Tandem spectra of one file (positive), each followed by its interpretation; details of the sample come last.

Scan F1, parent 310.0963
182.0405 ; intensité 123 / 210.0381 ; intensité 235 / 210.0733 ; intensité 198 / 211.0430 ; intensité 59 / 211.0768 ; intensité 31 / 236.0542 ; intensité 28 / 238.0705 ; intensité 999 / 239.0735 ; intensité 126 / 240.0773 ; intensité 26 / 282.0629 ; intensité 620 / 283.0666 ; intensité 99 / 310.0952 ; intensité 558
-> Formula candidates: C11H20NO7S+, score 0.16. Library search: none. tR 2.7 min.

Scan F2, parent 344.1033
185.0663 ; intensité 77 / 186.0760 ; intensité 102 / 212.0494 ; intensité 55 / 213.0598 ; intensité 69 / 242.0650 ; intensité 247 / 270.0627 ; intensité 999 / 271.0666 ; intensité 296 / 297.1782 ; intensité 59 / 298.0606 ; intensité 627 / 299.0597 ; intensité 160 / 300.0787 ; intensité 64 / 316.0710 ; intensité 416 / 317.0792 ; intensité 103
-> Mass differences fit C2H4 to 316.0710, C2H6O to 298.0606. Formula candidates: C15H17F3N3OS+, score 0.63. If right, neutral C15H16F3N3OS, [M+H]+. If C15H17F3N3OS+: assigned ions: 316.0710 C13H13F3N3OS+, 300.0787 C13H13F3N3S+, 298.0606 C13H11F3N3S+. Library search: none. tR 3.4 min.

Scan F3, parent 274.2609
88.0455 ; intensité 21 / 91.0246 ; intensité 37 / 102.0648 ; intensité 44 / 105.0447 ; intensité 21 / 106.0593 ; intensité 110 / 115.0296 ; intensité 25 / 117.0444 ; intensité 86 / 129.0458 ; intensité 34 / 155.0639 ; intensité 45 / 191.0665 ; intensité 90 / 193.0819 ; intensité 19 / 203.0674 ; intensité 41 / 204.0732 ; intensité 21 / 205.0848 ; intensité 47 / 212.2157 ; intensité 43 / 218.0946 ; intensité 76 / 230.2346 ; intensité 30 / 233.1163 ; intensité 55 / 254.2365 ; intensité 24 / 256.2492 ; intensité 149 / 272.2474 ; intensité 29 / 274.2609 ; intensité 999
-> Mass differences fit H2O to 256.2492. No confident formula. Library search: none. tR 4.2 min.

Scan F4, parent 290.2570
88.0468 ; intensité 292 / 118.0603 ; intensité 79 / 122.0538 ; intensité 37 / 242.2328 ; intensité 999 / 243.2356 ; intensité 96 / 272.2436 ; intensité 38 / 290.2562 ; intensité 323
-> No confident formula. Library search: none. tR 4.3 min.

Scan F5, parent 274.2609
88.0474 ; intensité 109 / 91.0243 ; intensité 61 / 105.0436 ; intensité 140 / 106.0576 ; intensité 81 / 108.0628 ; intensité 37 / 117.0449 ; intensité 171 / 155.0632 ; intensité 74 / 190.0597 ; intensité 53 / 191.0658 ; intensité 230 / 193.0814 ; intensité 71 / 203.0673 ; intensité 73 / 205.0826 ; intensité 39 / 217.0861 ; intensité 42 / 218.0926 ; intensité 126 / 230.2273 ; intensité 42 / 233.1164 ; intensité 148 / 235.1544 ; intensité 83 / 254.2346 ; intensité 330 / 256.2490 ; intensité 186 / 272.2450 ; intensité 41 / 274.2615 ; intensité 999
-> Mass differences fit H2O to 256.2490. No confident formula. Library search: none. tR 4.3 min.

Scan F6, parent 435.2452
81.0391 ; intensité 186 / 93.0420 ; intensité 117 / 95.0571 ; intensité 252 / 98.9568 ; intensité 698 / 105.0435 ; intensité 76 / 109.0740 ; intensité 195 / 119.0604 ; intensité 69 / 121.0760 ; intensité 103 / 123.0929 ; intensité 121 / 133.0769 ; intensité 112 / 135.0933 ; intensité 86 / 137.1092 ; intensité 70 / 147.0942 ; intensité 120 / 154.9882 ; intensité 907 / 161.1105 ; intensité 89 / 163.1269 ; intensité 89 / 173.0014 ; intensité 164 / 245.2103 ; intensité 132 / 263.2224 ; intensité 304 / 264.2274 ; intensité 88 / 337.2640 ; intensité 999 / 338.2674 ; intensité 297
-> Low-mass fragments fit 121.0760 C7H9N2+, 119.0604 C7H7N2+. No confident formula. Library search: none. tR 5.1 min.

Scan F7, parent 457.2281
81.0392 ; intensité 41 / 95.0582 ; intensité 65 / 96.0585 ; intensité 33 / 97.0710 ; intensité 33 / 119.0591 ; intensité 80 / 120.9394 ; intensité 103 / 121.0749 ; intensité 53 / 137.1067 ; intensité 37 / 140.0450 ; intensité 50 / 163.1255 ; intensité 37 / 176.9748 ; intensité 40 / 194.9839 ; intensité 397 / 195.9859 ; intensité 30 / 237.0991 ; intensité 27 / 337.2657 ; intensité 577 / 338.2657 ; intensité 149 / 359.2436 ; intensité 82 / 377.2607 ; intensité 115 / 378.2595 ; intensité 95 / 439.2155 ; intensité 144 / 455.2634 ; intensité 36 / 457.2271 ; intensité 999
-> Mass differences fit H2O to 439.2155, HPO3 to 377.2607. Low-mass fragments fit 140.0450 C5H6N3O2+, 137.1067 C8H13N2+. No confident formula. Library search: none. tR 5.1 min.

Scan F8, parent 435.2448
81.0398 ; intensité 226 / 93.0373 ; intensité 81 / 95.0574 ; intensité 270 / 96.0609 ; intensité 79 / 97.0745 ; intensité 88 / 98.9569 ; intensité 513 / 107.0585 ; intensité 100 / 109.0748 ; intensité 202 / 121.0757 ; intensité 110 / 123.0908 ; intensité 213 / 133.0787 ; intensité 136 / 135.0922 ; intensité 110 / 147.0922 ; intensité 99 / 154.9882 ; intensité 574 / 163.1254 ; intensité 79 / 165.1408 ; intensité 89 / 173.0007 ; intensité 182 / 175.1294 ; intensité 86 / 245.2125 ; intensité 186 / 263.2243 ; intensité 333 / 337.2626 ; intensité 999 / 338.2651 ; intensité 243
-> Low-mass fragments fit 123.0908 C7H11N2+, 121.0757 C7H9N2+. No confident formula. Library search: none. tR 5.1 min.

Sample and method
MS platform: impact HD
Run type: pooled QC
Data set: Mount Pisgah Mushrooms 2019 Samples
Keywords: Mushrooms, Mount Pisgah
